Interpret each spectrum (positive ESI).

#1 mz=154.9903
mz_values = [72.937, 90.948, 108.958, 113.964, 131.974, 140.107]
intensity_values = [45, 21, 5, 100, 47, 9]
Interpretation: Likely inorganic or metal-containing ion. RT = 3.4 min

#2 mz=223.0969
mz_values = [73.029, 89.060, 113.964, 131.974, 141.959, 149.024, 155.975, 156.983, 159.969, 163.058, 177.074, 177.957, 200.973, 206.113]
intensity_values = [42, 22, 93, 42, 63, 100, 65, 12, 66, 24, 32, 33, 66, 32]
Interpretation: Fragments: 149.024 C8H5O3+, 73.029 C3H5O2+. Likely formula C12H14O4 ([M+H]+, ion C12H15O4+). Much of the strong signal is not assigned to this ion. RT = 3.2 min

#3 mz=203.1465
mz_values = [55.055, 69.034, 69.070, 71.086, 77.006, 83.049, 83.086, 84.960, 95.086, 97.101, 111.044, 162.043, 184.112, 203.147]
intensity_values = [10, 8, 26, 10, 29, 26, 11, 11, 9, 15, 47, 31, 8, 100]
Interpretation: Likely formula C11H22OS ([M+H]+, ion C11H23OS+). This scan alone may not settle the call. RT = 3.4 min

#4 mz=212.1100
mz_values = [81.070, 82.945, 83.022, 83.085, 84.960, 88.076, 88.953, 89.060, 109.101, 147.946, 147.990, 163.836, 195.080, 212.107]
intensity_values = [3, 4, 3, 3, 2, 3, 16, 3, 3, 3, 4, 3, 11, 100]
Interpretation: Small ions: 109.101 C8H13+, 88.076 C4H10NO+, 83.085 C6H11+, 81.070 C6H9+. RT = 3.0 min

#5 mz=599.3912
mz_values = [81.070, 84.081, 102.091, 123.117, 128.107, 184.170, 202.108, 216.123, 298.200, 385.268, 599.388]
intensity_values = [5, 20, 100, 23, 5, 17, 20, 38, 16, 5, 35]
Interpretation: Small ions: 123.117 C9H15+, 102.091 C5H12NO+, 84.081 C5H10N+, 81.070 C6H9+. Ranked ion formulas (unconfirmed): C31H55N2O9+ 0.20. RT = 2.9 min

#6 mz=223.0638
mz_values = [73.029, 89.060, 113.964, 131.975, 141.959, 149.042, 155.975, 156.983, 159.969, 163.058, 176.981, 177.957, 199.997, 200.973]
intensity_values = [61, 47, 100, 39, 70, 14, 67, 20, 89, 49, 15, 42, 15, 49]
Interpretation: Reads as iron adduct ion (FeC8H15N4+). RT = 3.3 min

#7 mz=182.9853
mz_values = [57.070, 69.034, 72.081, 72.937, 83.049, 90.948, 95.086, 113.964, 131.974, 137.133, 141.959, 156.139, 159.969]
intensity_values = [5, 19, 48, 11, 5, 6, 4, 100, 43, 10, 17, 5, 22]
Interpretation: Reads as iron adduct ion (FeC5H7N2O2+). RT = 3.3 min

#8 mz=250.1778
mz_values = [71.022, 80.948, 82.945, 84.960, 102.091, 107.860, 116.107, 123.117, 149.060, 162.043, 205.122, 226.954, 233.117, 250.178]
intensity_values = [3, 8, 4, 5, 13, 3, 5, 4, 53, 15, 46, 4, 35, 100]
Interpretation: The ion is C13H25NNaO2+. This ion alone may not settle the call. Much of the strong signal is not assigned to this ion. RT = 3.2 min

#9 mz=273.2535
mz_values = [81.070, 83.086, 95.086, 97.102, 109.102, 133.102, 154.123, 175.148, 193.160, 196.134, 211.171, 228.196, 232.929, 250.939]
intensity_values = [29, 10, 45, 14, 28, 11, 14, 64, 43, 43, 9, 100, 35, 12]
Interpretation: Mass differences fit C2H7N to 228.196. Small ions: 97.102 C7H13+, 83.086 C6H11+. Ranked ion formulas (unconfirmed): C15H33N2O2+ 0.13. RT = 3.3 min

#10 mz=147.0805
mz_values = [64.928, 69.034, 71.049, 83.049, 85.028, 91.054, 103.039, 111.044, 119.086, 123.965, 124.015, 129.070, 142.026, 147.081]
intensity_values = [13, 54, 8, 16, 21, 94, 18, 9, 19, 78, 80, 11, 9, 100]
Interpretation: Mass differences fit H2O to 129.070, CO to 119.086, C6H6 to 69.034. Assigned ions: 129.070 C10H9+, 119.086 C9H11+, 91.054 C7H7+, 83.049 C5H7O+, 71.049 C4H7O+, 69.034 C4H5O+. Ion formula probably C10H11O+. RT = 3.0 min

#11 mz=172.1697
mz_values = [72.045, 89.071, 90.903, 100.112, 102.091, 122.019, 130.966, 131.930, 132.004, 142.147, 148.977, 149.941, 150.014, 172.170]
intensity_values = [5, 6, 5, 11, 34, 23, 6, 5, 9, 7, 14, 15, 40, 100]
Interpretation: Likely formula C10H21NO ([M+H]+, ion C10H22NO+). RT = 3.2 min

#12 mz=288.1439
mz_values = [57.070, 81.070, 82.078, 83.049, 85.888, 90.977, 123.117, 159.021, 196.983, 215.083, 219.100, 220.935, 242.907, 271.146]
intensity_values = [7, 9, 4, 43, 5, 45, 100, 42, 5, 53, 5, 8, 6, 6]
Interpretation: Small ions: 123.117 C9H15+, 83.049 C5H7O+, 81.070 C6H9+, 57.070 C4H9+. RT = 3.4 min

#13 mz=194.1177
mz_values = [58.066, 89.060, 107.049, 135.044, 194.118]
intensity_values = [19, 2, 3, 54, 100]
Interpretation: Mass differences fit C3H9N to 135.044. Assigned ions: 135.044 C8H7O2+, 107.049 C7H7O+, 58.066 C3H8N+. Likely formula C11H16NO2 ([M]+, ion C11H16NO2+). RT = 3.2 min.
Ranked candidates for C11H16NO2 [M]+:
(4-carboxyphenyl)methyl-trimethylazanium, C[N+](C)(C)Cc1ccc(C(=O)O)cc1, p=0.57
(3-carboxyphenyl)methyl-trimethylazanium, C[N+](C)(C)Cc1cccc(C(=O)O)c1, p=0.06
something else, p=0.37

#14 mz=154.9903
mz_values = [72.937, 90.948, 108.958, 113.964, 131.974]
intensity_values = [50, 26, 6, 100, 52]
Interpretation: Likely inorganic or metal-containing ion. RT = 3.0 min

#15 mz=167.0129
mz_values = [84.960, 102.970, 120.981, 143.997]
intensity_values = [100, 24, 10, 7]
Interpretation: Likely inorganic or metal-containing ion. RT = 3.2 min

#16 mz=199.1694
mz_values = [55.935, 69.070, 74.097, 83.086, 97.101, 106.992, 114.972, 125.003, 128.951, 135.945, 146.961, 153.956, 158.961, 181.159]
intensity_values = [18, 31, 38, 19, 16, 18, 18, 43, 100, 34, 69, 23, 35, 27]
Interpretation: Mass differences fit H2O to 181.159. Assigned ions: 181.159 C12H21O+, 83.086 C6H11+, 69.070 C5H9+. Likely formula C12H22O2 ([M+H]+, ion C12H23O2+). Much of the strong signal is not assigned to this ion. RT = 3.1 min

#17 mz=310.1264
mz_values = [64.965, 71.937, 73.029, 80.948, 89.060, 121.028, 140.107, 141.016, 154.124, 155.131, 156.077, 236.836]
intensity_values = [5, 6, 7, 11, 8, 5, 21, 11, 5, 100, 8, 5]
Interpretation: Small ions: 156.077 C6H10N3O2+, 140.107 C8H14NO+, 89.060 C4H9O2+, 73.029 C3H5O2+. Ranked ion formulas (unconfirmed): C13H21NNaO6+ 0.13. RT = 3.4 min

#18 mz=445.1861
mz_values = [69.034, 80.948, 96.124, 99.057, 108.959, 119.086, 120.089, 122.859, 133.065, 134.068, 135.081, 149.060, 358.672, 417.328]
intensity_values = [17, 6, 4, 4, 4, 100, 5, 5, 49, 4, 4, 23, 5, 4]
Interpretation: Assigned ions: 133.065 C9H9O+, 119.086 C9H11+. Likely formula C24H28O8 ([M+H]+, ion C24H29O8+). RT = 3.2 min

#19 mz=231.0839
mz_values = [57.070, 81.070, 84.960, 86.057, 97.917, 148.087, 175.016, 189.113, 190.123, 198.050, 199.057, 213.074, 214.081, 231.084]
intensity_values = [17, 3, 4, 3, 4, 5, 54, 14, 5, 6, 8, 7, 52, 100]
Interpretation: Mass differences fit H2O to 213.074, CH4O to 199.057. Likely formula C14H14OS ([M+H]+, ion C14H15OS+). This scan alone may not settle the call. RT = 3.1 min

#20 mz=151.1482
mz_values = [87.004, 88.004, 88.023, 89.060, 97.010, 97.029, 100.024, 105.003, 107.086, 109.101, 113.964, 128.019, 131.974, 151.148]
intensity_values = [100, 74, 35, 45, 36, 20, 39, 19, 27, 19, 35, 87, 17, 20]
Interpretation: Mass differences fit C3H6 to 109.101. The ion is C11H19+. This scan alone may not settle the call. Much of the strong signal is not assigned to this ion. RT = 3.4 min

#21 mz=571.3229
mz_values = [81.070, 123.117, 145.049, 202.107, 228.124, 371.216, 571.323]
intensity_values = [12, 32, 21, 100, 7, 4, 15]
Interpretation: Small ions: 123.117 C9H15+, 81.070 C6H9+. Ranked ion formulas (unconfirmed): C28H47N2O10+ 0.46. RT = 3.2 min

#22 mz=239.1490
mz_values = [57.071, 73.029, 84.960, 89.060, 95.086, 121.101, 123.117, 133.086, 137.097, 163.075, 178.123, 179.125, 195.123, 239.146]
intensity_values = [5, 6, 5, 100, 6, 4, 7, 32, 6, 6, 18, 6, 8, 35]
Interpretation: Fragments: 195.123 C8H19O5+, 133.086 C6H13O3+, 123.117 C9H15+, 89.060 C4H9O2+. Likely pentaethylene glycol, OCCOCCOCCOCCOCCO (C10H22O6, [M+H]+). RT = 3.2 min.
Ranked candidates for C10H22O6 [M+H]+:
pentaethylene glycol, OCCOCCOCCOCCOCCO, p=0.81
something else, p=0.19

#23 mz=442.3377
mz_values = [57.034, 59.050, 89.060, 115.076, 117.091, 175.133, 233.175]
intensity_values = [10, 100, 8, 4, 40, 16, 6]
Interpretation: Likely PPG (7), CC(O)COC(C)COC(C)COC(C)COC(C)COC(C)COC(C)CO (C21H44O8, [M+NH4]+). RT = 3.0 min.
Ranked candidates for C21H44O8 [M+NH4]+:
PPG (7), CC(O)COC(C)COC(C)COC(C)COC(C)COC(C)COC(C)CO, p=0.85
CC(O)COCC(C)OCC(C)OCC(C)OCC(C)OCC(C)OCC(C)O, p=0.03
something else, p=0.12

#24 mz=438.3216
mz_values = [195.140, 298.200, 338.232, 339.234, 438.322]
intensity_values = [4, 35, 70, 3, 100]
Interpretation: Ion formula probably C25H44NO5+. This scan alone may not settle the call. RT = 3.0 min

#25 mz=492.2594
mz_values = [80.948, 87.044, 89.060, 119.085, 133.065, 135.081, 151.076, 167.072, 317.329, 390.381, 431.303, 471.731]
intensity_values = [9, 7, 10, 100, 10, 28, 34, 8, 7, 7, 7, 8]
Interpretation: Assigned ions: 151.076 C9H11O2+, 135.081 C9H11O+, 133.065 C9H9O+, 119.085 C9H11+, 89.060 C4H9O2+, 87.044 C4H7O2+. Ion formula probably C26H38NO8+. RT = 3.3 min

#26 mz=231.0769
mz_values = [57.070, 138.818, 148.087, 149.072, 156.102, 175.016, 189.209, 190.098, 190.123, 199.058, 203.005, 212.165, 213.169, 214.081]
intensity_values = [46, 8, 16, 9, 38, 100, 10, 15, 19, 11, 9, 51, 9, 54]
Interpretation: Mass differences fit C4H8 to 175.016. Small ions: 156.102 C8H14NO2+, 57.070 C4H9+. RT = 3.2 min

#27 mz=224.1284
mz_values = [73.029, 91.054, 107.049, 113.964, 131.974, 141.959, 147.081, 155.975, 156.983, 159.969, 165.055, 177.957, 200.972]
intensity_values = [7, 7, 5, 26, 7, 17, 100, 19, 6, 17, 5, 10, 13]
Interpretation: Fragments: 147.081 C10H11O+, 107.049 C7H7O+, 91.054 C7H7+, 73.029 C3H5O2+. Likely formula C12H14O3 ([M+NH4]+, ion C12H18NO3+). Much of the strong signal is not assigned to this ion. RT = 3.0 min

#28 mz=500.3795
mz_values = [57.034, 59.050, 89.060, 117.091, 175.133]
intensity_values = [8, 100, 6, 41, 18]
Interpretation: Peaks explained: 175.133 C9H19O3+, 117.091 C6H13O2+, 59.050 C3H7O+. Likely PPG (8), CC(O)COC(C)COC(C)COC(C)COC(C)COC(C)COC(C)COC(C)CO (C24H50O9, [M+NH4]+). Class: Organooxygen compounds. RT = 3.2 min.
Ranked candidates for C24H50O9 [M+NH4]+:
PPG (8), CC(O)COC(C)COC(C)COC(C)COC(C)COC(C)COC(C)COC(C)CO, p=0.72
CC(O)COC(C)COC(C)COC(C)COCC(C)OCC(C)OCC(C)OCC(C)O, p=0.06
something else, p=0.22

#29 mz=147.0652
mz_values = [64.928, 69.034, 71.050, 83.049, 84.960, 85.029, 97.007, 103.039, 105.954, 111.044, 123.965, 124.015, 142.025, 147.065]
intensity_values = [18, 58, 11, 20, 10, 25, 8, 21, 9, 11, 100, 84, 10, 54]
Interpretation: Mass differences fit 2 H2O to 111.044, CH2O2 + H2O to 83.049. Main product ions: 111.044 C6H7O2+, 103.039 C4H7O3+, 85.029 C4H5O2+, 83.049 C5H7O+, 71.050 C4H7O+, 69.034 C4H5O+. The ion is C6H11O4+. Much of the strong signal is not assigned to this ion. RT = 3.2 min

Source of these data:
Source given for the study: environmental samples
MS platform: Q Exactive
Preparation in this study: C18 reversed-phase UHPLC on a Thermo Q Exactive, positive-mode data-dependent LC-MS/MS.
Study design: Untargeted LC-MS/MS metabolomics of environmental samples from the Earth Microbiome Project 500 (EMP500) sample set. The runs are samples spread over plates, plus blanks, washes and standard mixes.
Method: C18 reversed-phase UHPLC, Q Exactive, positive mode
Study: EMP 500 Metabolomics
Tags: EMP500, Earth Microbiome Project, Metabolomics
